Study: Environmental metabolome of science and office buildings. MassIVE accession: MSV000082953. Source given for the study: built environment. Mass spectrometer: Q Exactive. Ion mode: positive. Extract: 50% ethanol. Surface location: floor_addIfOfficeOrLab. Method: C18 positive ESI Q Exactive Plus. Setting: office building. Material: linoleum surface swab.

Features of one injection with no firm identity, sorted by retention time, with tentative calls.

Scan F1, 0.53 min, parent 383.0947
79.8762   1, 87.0439   2 (C4H7O2+),
97.0282   1, 104.1069   1,
136.0612   1, 184.0722   2,
185.0421   31 (C6H10NaO5+), 197.9788   1,
220.0701   12 (C10H13NaO4+•), 221.0425   15 (C9H10NaO5+),
221.0773   21 (C10H14NaO4+), 234.0624   2,
252.0722   25, 352.1134   2,
354.9424   2, 383.0930   100 (precursor)
Annotation: [M+Na]+ of C15H20O10; a weak lead is COc1cc(C(=O)O)cc(CO)c1OC1OC(CO)C(O)C(O)C1O or something close to it.

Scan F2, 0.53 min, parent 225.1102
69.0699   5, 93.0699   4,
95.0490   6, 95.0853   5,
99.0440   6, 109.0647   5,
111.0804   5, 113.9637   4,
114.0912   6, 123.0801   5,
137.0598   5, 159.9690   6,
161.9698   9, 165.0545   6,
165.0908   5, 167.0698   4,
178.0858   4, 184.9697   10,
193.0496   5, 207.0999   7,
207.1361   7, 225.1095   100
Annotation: Best ion formula, uncertain: C10H18NaO4+. This scan alone may not settle the call.

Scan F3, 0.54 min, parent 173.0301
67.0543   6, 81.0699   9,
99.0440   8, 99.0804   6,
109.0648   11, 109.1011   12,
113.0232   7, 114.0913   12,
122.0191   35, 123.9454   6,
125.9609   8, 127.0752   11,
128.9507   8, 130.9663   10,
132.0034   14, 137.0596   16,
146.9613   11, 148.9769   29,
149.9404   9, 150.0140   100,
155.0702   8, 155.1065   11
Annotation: Likely inorganic or metal-containing ion. This scan alone may not settle the call.

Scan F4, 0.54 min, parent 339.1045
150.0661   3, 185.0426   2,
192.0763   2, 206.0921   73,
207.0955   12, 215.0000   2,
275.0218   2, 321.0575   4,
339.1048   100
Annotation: The ion is C14H20NaO8+.

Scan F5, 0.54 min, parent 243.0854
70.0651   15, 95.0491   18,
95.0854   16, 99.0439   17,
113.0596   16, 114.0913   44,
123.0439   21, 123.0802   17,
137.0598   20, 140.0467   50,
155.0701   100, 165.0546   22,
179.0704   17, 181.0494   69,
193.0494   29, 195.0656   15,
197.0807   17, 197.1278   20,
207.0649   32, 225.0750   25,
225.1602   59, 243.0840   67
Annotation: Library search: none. Formula: undetermined. Losses from the precursor: H2O to 225.0750, 2 H2O to 207.0649, CH2O2 to 197.0807, CH2O2 + H2O to 179.0704. Small ions: 155.0701 C8H11O3+, 137.0598 C8H9O2+, 123.0802 C8H11O+, 123.0439 C7H7O2+, 113.0596 C6H9O2+, 99.0439 C5H7O2+, 95.0854 C7H11+, 95.0491 C6H7O+, 70.0651 C4H8N+.

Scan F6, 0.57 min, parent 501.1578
74.0972   1, 137.0596   45 (C8H9O2+),
138.0633   4, 139.0385   1,
140.0682   9, 141.0709   1,
206.0548   2, 207.0616   2 (C9H12NaO4+),
268.1897   1, 317.0829   21 (C11H18NaO9+),
318.0863   2, 369.1125   4,
411.7037   1, 501.1578   100 (precursor)
Annotation: [M+Na]+ of C20H30O13; a weak lead is Kelampayoside A, COc1cc(OC2OC(COC3OCC(O)(CO)C3O)C(O)C(O)C2O)cc(OC)c1OC or something close to it.
Candidates for C20H30O13 [M+Na]+, with the chance of each: Kelampayoside A, COc1cc(OC2OC(COC3OCC(O)(CO)C3O)C(O)C(O)C2O)cc(OC)c1OC: 0.10 | COc1cc(OC2OC(COC3OCC(O)C(O)C3O)C(O)C(O)C2O)cc(OC)c1OC: 0.05 | other: 0.85

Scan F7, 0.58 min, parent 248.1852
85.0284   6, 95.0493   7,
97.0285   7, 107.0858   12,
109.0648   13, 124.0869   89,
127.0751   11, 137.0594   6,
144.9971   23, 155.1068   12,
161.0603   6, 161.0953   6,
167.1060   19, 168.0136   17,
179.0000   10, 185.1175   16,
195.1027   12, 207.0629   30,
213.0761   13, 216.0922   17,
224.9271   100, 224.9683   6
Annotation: Best ion formula, uncertain: C12H26NO4+. This scan alone may not settle the call. Much of the strong signal is not assigned to this ion.

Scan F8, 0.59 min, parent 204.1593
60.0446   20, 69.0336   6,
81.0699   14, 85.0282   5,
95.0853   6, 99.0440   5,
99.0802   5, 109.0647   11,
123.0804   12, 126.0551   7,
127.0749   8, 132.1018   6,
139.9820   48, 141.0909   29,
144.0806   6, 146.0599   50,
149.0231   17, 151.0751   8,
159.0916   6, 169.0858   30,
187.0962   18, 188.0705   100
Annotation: Best ion formula, uncertain: C10H22NO3+. Another ion of the same compound would help confirm this. Much of the strong signal is not assigned to this ion.

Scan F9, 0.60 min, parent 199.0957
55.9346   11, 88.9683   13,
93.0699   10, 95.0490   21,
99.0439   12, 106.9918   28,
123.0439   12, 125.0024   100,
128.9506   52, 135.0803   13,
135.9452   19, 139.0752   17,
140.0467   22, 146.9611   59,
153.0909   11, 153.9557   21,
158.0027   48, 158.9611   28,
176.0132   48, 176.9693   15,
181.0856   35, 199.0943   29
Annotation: Ion C10H15O4+, likely [M+H]+ of C10H14O4; structure open. Much of the strong signal is not assigned to this ion.

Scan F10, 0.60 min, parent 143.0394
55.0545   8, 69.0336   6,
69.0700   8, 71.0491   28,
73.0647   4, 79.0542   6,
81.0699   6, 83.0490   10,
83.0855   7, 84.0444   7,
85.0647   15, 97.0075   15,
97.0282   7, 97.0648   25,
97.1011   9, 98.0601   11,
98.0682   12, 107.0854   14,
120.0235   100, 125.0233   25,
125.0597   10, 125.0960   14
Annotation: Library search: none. Formula: undetermined. Small ions: 98.0601 C5H8NO+, 97.0648 C6H9O+, 84.0444 C4H6NO+, 83.0490 C5H7O+, 81.0699 C6H9+, 79.0542 C6H7+, 71.0491 C4H7O+, 69.0700 C5H9+, 69.0336 C4H5O+.

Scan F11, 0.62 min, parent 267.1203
73.0284   16 (C3H5O2+), 81.0699   8 (C6H9+),
89.0597   17 (C4H9O2+), 95.0491   5 (C6H7O+),
95.0854   6 (C7H11+), 99.0439   9 (C5H7O2+),
109.0648   5 (C7H9O+), 123.0803   7 (C8H11O+),
125.0594   5 (C7H9O2+), 133.0858   8 (C6H13O3+),
136.0618   7, 153.1004   5,
203.0002   5, 203.0222   5,
209.0786   5 (C9H14NaO4+ (loss of C3H6O)), 209.1174   7 (C12H17O3+ (loss of H3NaO2)),
216.8911   5, 226.0164   5,
231.1378   6, 244.8846   11,
249.1470   6, 267.1208   100 (precursor)
Annotation: Ion C12H20NaO5+, likely [M+Na]+ of C12H20O5; structure open. This scan alone may not settle the call.

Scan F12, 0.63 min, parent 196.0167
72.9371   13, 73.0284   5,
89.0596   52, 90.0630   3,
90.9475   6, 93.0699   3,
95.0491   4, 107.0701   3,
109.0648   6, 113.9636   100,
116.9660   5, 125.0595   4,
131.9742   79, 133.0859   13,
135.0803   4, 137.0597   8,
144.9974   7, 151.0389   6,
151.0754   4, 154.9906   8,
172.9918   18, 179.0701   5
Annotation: Likely metal adduct ion.

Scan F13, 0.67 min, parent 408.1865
85.0282   3, 167.0701   100 (C9H11O3+),
168.0733   6, 181.0859   3,
193.0854   5 (C11H13O3+), 211.0962   17 (C11H15O4+),
229.1071   13 (C11H17O5+), 338.9676   4
Annotation: [M+NH4]+ of C17H26O10; a weak lead is COc1cc(CC(O)CO)cc(OC)c1OC1OC(CO)C(O)C(O)C1O or something close to it.
Candidates for C17H26O10 [M+NH4]+, with the chance of each: COc1cc(CC(O)CO)cc(OC)c1OC1OC(CO)C(O)C(O)C1O: 0.53 | Todatriol glucoside, COc1cc(CC(O)COC2OC(CO)C(O)C(O)C2O)cc(O)c1OC: 0.10 | COc1cc(CC(O)COC2OC(CO)C(O)C(O)C2O)cc(OC)c1O: 0.06 | other: 0.31

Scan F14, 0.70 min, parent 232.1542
72.0807   43, 81.0697   11 (C6H9+),
85.0283   15 (C4H5O2+), 86.0963   34,
95.0490   23 (C6H7O+), 97.0647   12 (C6H9O+),
99.0439   19 (C5H7O2+), 109.0648   12 (C7H9O+),
111.0804   12 (C7H11O+), 114.0913   42,
131.1179   12, 137.0598   13 (C8H9O2+ (loss of C3H13NO2)),
167.9496   9, 173.0956   12,
178.9486   7, 191.0484   13,
197.0805   14, 208.9586   100,
209.0397   7, 214.1438   16 (C11H20NO3+ (loss of H2O)),
215.0700   9, 215.0895   15
Annotation: Best ion formula, uncertain: C11H22NO4+.

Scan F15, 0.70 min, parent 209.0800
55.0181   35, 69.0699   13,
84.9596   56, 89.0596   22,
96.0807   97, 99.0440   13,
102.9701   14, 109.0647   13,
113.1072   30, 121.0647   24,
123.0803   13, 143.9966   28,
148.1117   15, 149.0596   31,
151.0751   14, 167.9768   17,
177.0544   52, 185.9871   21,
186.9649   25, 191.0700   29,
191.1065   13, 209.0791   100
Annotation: Ion C11H13O4+, likely [M+H]+ of C11H12O4; structure open.

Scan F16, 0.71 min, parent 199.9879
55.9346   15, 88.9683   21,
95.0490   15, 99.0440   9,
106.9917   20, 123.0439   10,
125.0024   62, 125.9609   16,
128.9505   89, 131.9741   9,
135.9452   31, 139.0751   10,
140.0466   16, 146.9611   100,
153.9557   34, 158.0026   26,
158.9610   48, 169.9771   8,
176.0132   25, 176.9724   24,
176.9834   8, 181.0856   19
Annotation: Reads as iron adduct ion (FeC5H8N2O3+).

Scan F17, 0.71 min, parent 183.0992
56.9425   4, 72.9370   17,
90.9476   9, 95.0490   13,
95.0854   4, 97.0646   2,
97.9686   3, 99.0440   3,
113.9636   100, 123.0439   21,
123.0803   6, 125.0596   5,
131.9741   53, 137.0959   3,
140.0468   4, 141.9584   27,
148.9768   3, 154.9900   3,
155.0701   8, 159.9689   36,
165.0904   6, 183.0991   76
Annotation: Best ion formula, uncertain: C6H11N6O+. This scan alone may not settle the call. Much of the strong signal is not assigned to this ion.

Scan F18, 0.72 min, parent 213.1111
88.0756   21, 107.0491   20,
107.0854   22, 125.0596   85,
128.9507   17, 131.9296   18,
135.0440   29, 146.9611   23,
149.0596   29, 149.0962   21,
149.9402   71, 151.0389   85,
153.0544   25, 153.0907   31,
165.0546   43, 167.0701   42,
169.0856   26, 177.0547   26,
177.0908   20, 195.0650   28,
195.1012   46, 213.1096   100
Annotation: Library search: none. Formula: undetermined. Losses from the precursor: H2O to 195.1012, C2H6O to 167.0701, C2H4O2 to 153.0907, CH2O2 + H2O to 149.0962. Small ions: 167.0701 C9H11O3+, 153.0544 C8H9O3+, 149.0962 C10H13O+, 125.0596 C7H9O2+, 107.0854 C8H11+, 107.0491 C7H7O+, 88.0756 C4H10NO+.

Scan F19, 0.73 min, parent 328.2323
70.0201   11, 71.0127   4 (C3H3O2+),
89.0596   100 (C4H9O2+), 103.0391   8 (C4H7O3+),
107.0701   3, 107.0856   8 (C8H11+),
115.0388   12 (C5H7O3+), 125.0963   4,
133.0858   61 (C6H13O3+), 159.0650   23 (C7H11O4+),
159.0827   8, 177.1117   17 (C8H17O4+),
208.8825   4, 226.8933   13,
236.8778   9, 254.8881   8,
264.8722   21, 282.8828   21,
283.1748   65 (C12H27O7+ (loss of C2H7N)), 284.1797   3,
287.0497   5, 304.8997   3
Annotation: Ion C14H34NO7+, likely [M+NH4]+ of C14H30O7; structure open. Likely class: Organooxygen compounds. This scan alone may not settle the call.
Candidates for C14H30O7 [M+NH4]+, with the chance of each: CCOCCOCCOCCOCCOCCOCCO: 0.31 | CCC(O)COCCOCCOCCOCCOCCO: 0.03 | other: 0.66

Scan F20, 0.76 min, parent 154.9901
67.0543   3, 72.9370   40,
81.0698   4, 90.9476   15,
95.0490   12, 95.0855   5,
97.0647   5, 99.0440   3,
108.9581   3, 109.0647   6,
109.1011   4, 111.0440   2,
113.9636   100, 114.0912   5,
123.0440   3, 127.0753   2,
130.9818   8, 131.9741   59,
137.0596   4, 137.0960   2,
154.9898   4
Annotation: Likely inorganic or metal-containing ion.

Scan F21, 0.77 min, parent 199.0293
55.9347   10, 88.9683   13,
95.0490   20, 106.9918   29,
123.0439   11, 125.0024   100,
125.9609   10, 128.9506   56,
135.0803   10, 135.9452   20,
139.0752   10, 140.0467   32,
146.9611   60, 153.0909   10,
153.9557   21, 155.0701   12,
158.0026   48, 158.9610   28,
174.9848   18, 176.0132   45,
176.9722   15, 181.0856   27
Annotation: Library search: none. Formula: undetermined. Small ions: 123.0439 C7H7O2+.

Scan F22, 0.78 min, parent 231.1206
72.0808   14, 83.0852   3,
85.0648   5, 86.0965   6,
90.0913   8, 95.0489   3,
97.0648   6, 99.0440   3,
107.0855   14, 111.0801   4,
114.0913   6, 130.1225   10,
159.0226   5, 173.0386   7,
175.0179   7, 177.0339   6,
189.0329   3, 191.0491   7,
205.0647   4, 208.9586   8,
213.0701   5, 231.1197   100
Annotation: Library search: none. Formula: undetermined. Small ions: 114.0913 C6H12NO+, 111.0801 C7H11O+, 107.0855 C8H11+, 95.0489 C6H7O+, 90.0913 C4H12NO+, 86.0965 C5H12N+, 83.0852 C6H11+, 72.0808 C4H10N+.
